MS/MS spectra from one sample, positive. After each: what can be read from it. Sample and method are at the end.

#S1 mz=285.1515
61.011 (9, C2H5S+), 91.055 (3, C7H7+ (C8H18O3S lost)), 93.070 (2, C7H9+ (C8H16O3S lost)), 95.086 (2, C7H11+ (C8H14O3S lost)), 97.065 (3, C6H9O+ (C9H16O2S lost)), 105.070 (2, C8H9+ (C7H16O3S lost)), 107.086 (2, C8H11+ (C7H14O3S lost)), 113.060 (2, C6H9O2+ (C9H16OS lost)), 117.070 (2, C9H9+ (C6H16O3S lost)), 119.086 (10, C9H11+ (C6H14O3S lost)), 131.086 (2, C10H11+ (C5H14O3S lost)), 135.080 (2, C9H11O+ (C6H14O2S lost)), 149.096 (2, C10H13O+ (C5H12O2S lost)), 152.065 (2, C9H12S+•), 159.068 (5), 159.117 (3, C12H15+ (C3H10O3S lost)), 177.127 (3, C12H17O+ (C3H8O2S lost)), 179.070 (2, C10H11O3+ (C5H14S lost)), 195.138 (3, C12H19O2+ (C3H6OS lost)), 207.065 (3), 207.102 (2, C12H15O3+ (C3H10S lost)), 221.080 (2), 225.067 (3), 225.131 (11, C13H21OS+ (C2H4O2 lost)), 239.091 (2), 239.984 (14), 267.122 (2), 285.151 (100, C15H25O3S+ (precursor))
Interpretation: Best ion formula, uncertain: C15H25O3S+. Confidence 0.85. Retention 186 s.

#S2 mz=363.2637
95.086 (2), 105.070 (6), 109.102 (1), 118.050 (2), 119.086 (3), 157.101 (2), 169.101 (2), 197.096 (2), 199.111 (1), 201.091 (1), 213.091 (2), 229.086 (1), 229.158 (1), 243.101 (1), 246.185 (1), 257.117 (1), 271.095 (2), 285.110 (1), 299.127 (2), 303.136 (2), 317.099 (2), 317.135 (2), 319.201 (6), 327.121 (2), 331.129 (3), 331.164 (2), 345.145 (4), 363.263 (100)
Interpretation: Fragments with one fitting formula: 119.086 C9H11+, 118.050 C4H8NO3+, 109.102 C8H13+, 105.070 C8H9+, 95.086 C7H11+. Retention 192 s.

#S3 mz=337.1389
173.096 (7, C12H13O+ (C4H8N2O5 lost)), 187.111 (7, C13H15O+ (C3H6N2O5 lost)), 189.091 (7, C12H13O2+ (C4H8N2O4 lost)), 201.091 (7, C13H13O2+ (C3H8N2O4 lost)), 203.106 (9, C13H15O2+ (C3H6N2O4 lost)), 213.091 (7, C14H13O2+ (C2H8N2O4 lost)), 217.086 (9, C13H13O3+ (C3H8N2O3 lost)), 227.106 (7, C15H15O2+ (CH6N2O4 lost)), 231.101 (14, C14H15O3+ (C2H6N2O3 lost)), 245.080 (7), 245.117 (11, C15H17O3+ (CH4N2O3 lost)), 259.096 (10), 259.108 (7, C14H15N2O3+ (C2H6O3 lost)), 263.103 (7, C13H15N2O4+ (C3H6O2 lost)), 273.111 (12), 277.118 (17, C14H17N2O4+ (C2H4O2 lost)), 287.103 (7, C15H15N2O4+ (CH6O2 lost)), 291.119 (11), 291.136 (11), 292.117 (7), 301.106 (9), 305.113 (33, C15H17N2O5+ (CH4O lost)), 305.149 (19), 319.115 (8), 319.132 (26), 319.168 (13), 320.112 (11), 337.141 (100, C16H21N2O6+ (precursor))
Interpretation: Ion C16H21N2O6+, likely [M+H]+ of C16H20N2O6; structure open. Confidence 0.77. Retention 189 s.

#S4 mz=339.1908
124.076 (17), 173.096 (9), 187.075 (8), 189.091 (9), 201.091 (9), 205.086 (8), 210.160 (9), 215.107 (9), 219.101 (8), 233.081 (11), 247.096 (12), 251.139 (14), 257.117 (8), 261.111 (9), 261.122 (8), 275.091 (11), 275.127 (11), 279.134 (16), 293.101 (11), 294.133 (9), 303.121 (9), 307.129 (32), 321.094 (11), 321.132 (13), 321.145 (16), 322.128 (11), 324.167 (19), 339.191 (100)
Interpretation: Best ion formula, uncertain: C17H27N2O5+. This scan alone may not settle the call. Retention 197 s.

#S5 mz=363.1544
95.050 (4, C6H7O+), 155.070 (4, C8H11O3+), 173.096 (4, C12H13O+ (C6H10N2O5 lost)), 182.081 (4, C9H12NO3+ (C9H11NO3 lost)), 201.091 (4, C13H13O2+ (C5H10N2O4 lost)), 213.091 (4, C14H13O2+ (C4H10N2O4 lost)), 213.102 (6, C13H13N2O+ (C5H10O5 lost)), 227.107 (6, C15H15O2+ (C3H8N2O4 lost)), 229.086 (4, C14H13O3+ (C4H10N2O3 lost)), 229.122 (5, C15H17O2+ (C3H6N2O4 lost)), 239.106 (4, C16H15O2+ (C2H8N2O4 lost)), 243.101 (5, C15H15O3+ (C3H8N2O3 lost)), 257.080 (4), 257.117 (5, C16H17O3+ (C2H6N2O3 lost)), 271.096 (4), 271.132 (5), 285.088 (4, C15H13N2O4+ (C3H10O2 lost)), 285.109 (4, C12H17N2O6+ (C6H6 lost)), 287.139 (53, C16H19N2O3+ (C2H4O3 lost)), 299.089 (4), 299.126 (7), 303.136 (5), 317.101 (4), 317.138 (6), 331.129 (29, C17H19N2O5+ (CH4O lost)), 345.108 (5), 345.144 (14), 363.155 (100, C18H23N2O6+ (precursor))
Interpretation: Ion C18H23N2O6+, likely [M+H]+ of C18H22N2O6; structure open. Confidence 0.86. Retention 182 s.

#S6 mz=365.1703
185.096 (4, C13H13O+ (C5H12N2O5 lost)), 199.112 (4, C14H15O+ (C4H10N2O5 lost)), 201.091 (4, C13H13O2+ (C5H12N2O4 lost)), 203.107 (3, C13H15O2+ (C5H10N2O4 lost)), 213.091 (5, C14H13O2+ (C4H12N2O4 lost)), 217.086 (4, C13H13O3+ (C5H12N2O3 lost)), 227.107 (5, C15H15O2+ (C3H10N2O4 lost)), 229.122 (4, C15H17O2+ (C3H8N2O4 lost)), 231.101 (4, C14H15O3+ (C4H10N2O3 lost)), 241.086 (4, C15H13O3+ (C3H12N2O3 lost)), 245.080 (4), 255.101 (5, C16H15O3+ (C2H10N2O3 lost)), 259.096 (5), 273.111 (6), 301.105 (7), 301.141 (4), 305.115 (5), 305.150 (4, C16H21N2O4+ (C2H4O2 lost)), 315.134 (4, C17H19N2O4+ (CH6O2 lost)), 319.117 (6), 319.131 (3), 329.099 (4), 329.138 (3), 333.109 (13), 333.145 (15, C17H21N2O5+ (CH4O lost)), 347.123 (10), 347.161 (26, C18H23N2O5+ (H2O lost)), 365.171 (100, C18H25N2O6+ (precursor))
Interpretation: Ion C18H25N2O6+, likely [M+H]+ of C18H24N2O6; structure open. Confidence 0.73. Retention 182 s.

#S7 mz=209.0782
93.070 (6, C7H9+ (C2H5NaO4 lost)), 95.050 (3, C6H7O+ (C3H7NaO3 lost)), 105.070 (4, C8H9+ (CH5NaO4 lost)), 107.049 (8, C7H7O+ (C2H7NaO3 lost)), 107.086 (6, C8H11+ (CH3NaO4 lost)), 109.065 (4, C7H9O+ (C2H5NaO3 lost)), 111.044 (5, C6H7O2+ (C3H7NaO2 lost)), 119.086 (4), 121.065 (11, C8H9O+ (CH5NaO3 lost)), 121.101 (6), 123.080 (4, C8H11O+ (CH3NaO3 lost)), 135.080 (11, C9H11O+ (H3NaO3 lost)), 145.101 (4), 147.080 (4), 149.060 (15, C9H9O2+ (H5NaO2 lost)), 149.096 (12), 163.075 (14), 163.112 (6), 167.070 (7, C9H11O3+ (H3NaO lost)), 177.055 (4), 177.066 (4), 178.122 (7), 181.086 (7), 191.034 (5), 191.070 (9), 191.081 (6), 191.106 (7), 209.079 (100, C9H14NaO4+ (precursor))
Interpretation: Best ion formula, uncertain: C9H14NaO4+. Confidence 0.58. Retention 194 s.

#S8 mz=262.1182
69.070 (4, C5H9+ (C8H7N3O3 lost)), 86.097 (6, C5H12N+ (C8H4N2O3 lost)), 148.050 (1, C7H6N3O+ (C6H10O2 lost)), 149.034 (4, C7H5N2O2+ (C6H11NO lost)), 173.107 (3, C11H13N2+ (C2H3NO3 lost)), 199.086 (2, C12H11N2O+ (CH5NO2 lost)), 202.061 (8, C10H8N3O2+ (C3H8O lost)), 216.113 (3, C12H14N3O+ (CH2O2 lost)), 217.097 (30, C12H13N2O2+ (CH3NO lost)), 220.071 (19, C10H10N3O3+ (C3H6 lost)), 234.123 (15, C12H16N3O2+ (CO lost)), 262.118 (100, C13H16N3O3+ (precursor))
Interpretation: [M+H]+ of C13H15N3O3, probably Imazapyr, CC(C)C1(C)NC(c2ncccc2C(=O)O)=NC1=O. Likely class: Carboxylic acids and derivatives. Confidence 0.86. Retention 194 s.
Chance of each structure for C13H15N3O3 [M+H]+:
- Imazapyr, CC(C)C1(C)NC(c2ncccc2C(=O)O)=NC1=O: 0.86
- something else: 0.14

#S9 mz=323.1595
86.097 (7, C5H12N+), 124.076 (7, C7H10NO+ (C9H13NO4 lost)), 157.101 (6, C12H13+ (C4H10N2O5 lost)), 173.096 (7, C12H13O+ (C4H10N2O4 lost)), 182.081 (16, C9H12NO3+ (C7H11NO2 lost)), 189.091 (8, C12H13O2+ (C4H10N2O3 lost)), 194.117 (9, C11H16NO2+ (C5H7NO3 lost)), 203.070 (6, C12H11O3+ (C4H12N2O2 lost)), 203.106 (8, C13H15O2+ (C3H8N2O3 lost)), 217.086 (9, C13H13O3+ (C3H10N2O2 lost)), 231.101 (12, C14H15O3+ (C2H8N2O2 lost)), 232.097 (7, C13H14NO3+ (C3H9NO2 lost)), 245.081 (6, C14H13O4+ (C2H10N2O lost)), 259.096 (12), 259.132 (8), 263.091 (7), 263.103 (8, C13H15N2O4+ (C3H8O lost)), 263.139 (11, C14H19N2O3+ (C2H4O2 lost)), 277.107 (14, C15H17O5+ (CH6N2 lost)), 277.119 (6, C14H17N2O4+ (C2H6O lost)), 291.098 (13), 291.134 (37, C15H19N2O4+ (CH4O lost)), 305.114 (15), 305.137 (6), 305.152 (12), 306.097 (7), 306.133 (6), 323.160 (100, C16H23N2O5+ (precursor))
Interpretation: Best ion formula, uncertain: C16H23N2O5+. Confidence 0.63. Retention 191 s.

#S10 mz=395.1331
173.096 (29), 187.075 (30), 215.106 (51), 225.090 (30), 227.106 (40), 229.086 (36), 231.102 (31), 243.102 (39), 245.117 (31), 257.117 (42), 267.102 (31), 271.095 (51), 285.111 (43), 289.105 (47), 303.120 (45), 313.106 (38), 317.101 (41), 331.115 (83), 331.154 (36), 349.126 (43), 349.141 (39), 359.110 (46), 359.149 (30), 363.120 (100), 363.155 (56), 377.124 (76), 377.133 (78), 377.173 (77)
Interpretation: Mass differences fit H2O to 377.124. Fragments with one fitting formula: 173.096 C12H13O+. Retention 187 s.

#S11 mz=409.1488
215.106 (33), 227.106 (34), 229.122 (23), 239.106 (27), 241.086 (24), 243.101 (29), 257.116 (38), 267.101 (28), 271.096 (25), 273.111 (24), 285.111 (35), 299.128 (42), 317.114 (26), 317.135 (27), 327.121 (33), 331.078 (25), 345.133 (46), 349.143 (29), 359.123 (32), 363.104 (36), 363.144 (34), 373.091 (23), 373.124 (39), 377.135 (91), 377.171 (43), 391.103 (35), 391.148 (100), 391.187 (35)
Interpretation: Best ion formula, uncertain: C20H25O9+. Retention 193 s.

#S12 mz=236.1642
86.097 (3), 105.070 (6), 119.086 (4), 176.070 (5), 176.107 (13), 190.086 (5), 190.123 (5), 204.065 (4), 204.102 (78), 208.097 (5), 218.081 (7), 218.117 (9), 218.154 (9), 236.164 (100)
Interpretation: Best ion formula, uncertain: C14H22NO2+. Retention 185 s.

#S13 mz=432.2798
87.044 (5, C4H7O2+), 89.060 (100, C4H9O2+ from *CCOCCO), 133.086 (66, C6H13O3+ from *CCOCCOCCO), 177.112 (21, C8H17O4+ from *CCOCCOCCOCCO), 415.253 (29)
Interpretation: [M+NH4]+ of C18H38O10, probably Nonaethylene glycol, OCCOCCOCCOCCOCCOCCOCCOCCOCCO. Likely class: Organooxygen compounds. Confidence 0.88. Retention 186 s.
Chance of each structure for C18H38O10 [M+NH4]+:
- Nonaethylene glycol, OCCOCCOCCOCCOCCOCCOCCOCCOCCO: 0.88
- something else: 0.12

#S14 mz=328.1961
59.050 (14, C3H7O+), 89.060 (28, C4H9O2+ from *CCOCCO), 117.055 (100, C5H9O3+), 133.086 (17, C6H13O3+ from *CCOCCOCCO), 161.081 (8, C7H13O4+ (C6H17NO4 lost)), 177.112 (6, C8H17O4+ from *CCOCCOCCOCCO), 311.170 (21)
Interpretation: [M+NH4]+ of C13H26O8, probably COC(=O)COCCOCCOCCOCCOCCO. Likely class: Carboxylic acids and derivatives. Confidence 0.73. Retention 183 s.
Chance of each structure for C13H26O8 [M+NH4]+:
- COC(=O)COCCOCCOCCOCCOCCO: 0.73
- something else: 0.27

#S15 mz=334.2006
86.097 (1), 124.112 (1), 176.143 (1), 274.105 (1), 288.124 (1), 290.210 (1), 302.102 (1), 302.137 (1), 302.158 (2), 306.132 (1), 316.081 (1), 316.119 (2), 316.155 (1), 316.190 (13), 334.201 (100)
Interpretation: Composition C19H28NO4+; not identified further. Retention 195 s.

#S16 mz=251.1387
120.081 (65, C8H10N+ (C5H9NO3 lost)), 163.075 (5, C10H11O2+ (C3H8N2O lost)), 180.102 (100, C10H14NO2+ (C3H5NO lost)), 191.117 (8), 251.138 (16, C13H19N2O3+ (precursor))
Interpretation: Tentatively COC(=O)C(Cc1ccccc1)NC(=O)C(C)N or a related isomer (C13H18N2O3, [M+H]+). Likely class: Carboxylic acids and derivatives. Confidence 0.64. Retention 187 s.
Chance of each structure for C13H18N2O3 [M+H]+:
- COC(=O)C(Cc1ccccc1)NC(=O)C(C)N: 0.64
- something else: 0.36

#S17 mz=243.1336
70.066 (5, C4H8N+ (C7H11NO4 lost)), 72.081 (61, C4H10N+ (C7H9NO4 lost)), 84.045 (57, C4H6NO+ (C7H13NO3 lost)), 86.097 (25, C5H12N+ (C6H7NO4 lost)), 95.086 (5, C7H11+ (C4H8N2O4 lost)), 123.081 (12, C8H11O+ (C3H8N2O3 lost)), 132.102 (61, C6H14NO2+ (C5H5NO2 lost)), 138.091 (6, C8H12NO+ (C3H7NO3 lost)), 151.075 (8, C9H11O2+ (C2H8N2O2 lost)), 155.118 (6, C8H15N2O+ (C3H4O3 lost)), 165.055 (6, C9H9O3+ (C2H10N2O lost)), 183.065 (4, C9H11O4+ (C2H8N2 lost)), 183.113 (100, C9H15N2O2+ (C2H4O2 lost)), 197.096 (5), 197.129 (14, C10H17N2O2+ (CH2O2 lost)), 211.060 (5), 211.079 (11), 211.108 (8, C10H15N2O3+ (CH4O lost)), 215.106 (5), 225.075 (5), 225.112 (5), 243.135 (20, C11H19N2O4+ (precursor))
Interpretation: Ion C11H19N2O4+, likely [M+H]+ of C11H18N2O4; structure open. Likely class: Carboxylic acids and derivatives. Confidence 0.71. Retention 191 s.

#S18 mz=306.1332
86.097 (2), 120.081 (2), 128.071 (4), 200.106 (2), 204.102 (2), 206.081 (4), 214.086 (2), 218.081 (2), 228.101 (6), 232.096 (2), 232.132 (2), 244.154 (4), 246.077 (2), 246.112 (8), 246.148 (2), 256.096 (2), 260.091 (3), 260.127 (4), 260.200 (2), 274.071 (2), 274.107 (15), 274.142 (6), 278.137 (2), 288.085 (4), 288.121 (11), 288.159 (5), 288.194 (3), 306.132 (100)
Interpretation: Best ion formula, uncertain: C16H20NO5+. This ion alone may not settle the call. Retention 182 s.

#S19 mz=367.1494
70.066 (22, C4H8N+), 138.055 (18, C7H8NO2+), 164.070 (27, C9H10NO2+), 173.096 (10, C12H13O+ (C5H10N2O6 lost)), 201.091 (16, C13H13O2+ (C4H10N2O5 lost)), 215.106 (14, C14H15O2+ (C3H8N2O5 lost)), 229.086 (15, C14H13O3+ (C3H10N2O4 lost)), 233.080 (10), 243.101 (16, C15H15O3+ (C2H8N2O4 lost)), 247.096 (10, C14H15O4+ (C3H8N2O3 lost)), 257.117 (14, C16H17O3+ (CH6N2O4 lost)), 261.112 (13), 275.127 (14), 285.111 (11), 289.106 (11), 289.119 (17, C15H17N2O4+ (C2H6O3 lost)), 303.084 (13), 303.120 (20), 307.130 (15, C15H19N2O5+ (C2H4O2 lost)), 317.115 (17), 321.133 (11), 331.115 (15), 335.124 (53, C16H19N2O6+ (CH4O lost)), 335.160 (15), 349.091 (11), 349.143 (40), 350.122 (10), 367.150 (100, C17H23N2O7+ (precursor))
Interpretation: Best ion formula, uncertain: C17H23N2O7+. Confidence 0.59. Retention 195 s.

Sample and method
Source given for the study: environmental samples
Acquired on: QExactive+
Preparation in this study: Dried extracts redissolved in 50% aqueous methanol; C18 UHPLC, water/acetonitrile with 0.1% formic acid, 0.4 mL/min gradient; Q Exactive+ positive mode data-dependent MS/MS.
Material: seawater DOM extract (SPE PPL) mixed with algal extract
Treatment: DOM plus low algal extract (5 ug)
Title: DOM LCMS Interlab Ring Trial - Lab 9
MassIVE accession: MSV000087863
